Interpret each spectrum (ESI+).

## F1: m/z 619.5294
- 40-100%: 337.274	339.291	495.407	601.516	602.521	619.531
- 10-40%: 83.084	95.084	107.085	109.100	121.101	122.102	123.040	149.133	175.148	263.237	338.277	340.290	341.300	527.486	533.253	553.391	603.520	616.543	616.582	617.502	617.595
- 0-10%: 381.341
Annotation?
Composition C39H71O5+; not identified further. A better scan would help confirm this. It comes off at 12.5 min.

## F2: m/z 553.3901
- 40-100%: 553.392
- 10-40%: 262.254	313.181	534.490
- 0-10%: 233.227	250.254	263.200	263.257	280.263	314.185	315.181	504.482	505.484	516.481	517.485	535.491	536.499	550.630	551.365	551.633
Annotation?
Composition C30H58NaO5S+; not identified further. This ion alone may not settle the call. It comes off at 12.5 min.

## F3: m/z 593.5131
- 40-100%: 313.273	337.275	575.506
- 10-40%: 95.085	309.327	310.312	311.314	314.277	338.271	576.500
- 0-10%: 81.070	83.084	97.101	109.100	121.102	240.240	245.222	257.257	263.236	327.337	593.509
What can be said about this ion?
Composition C37H69O5+; not identified further. A better scan would help confirm this. It comes off at 12.5 min.

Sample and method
Organism: Citrus sinensis
Instrument: maXis 4G
Preparation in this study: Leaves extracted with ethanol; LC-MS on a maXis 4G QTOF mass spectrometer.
Method: maXis 4G LC-MS
Material: leaf
Extract: ethanol
Study: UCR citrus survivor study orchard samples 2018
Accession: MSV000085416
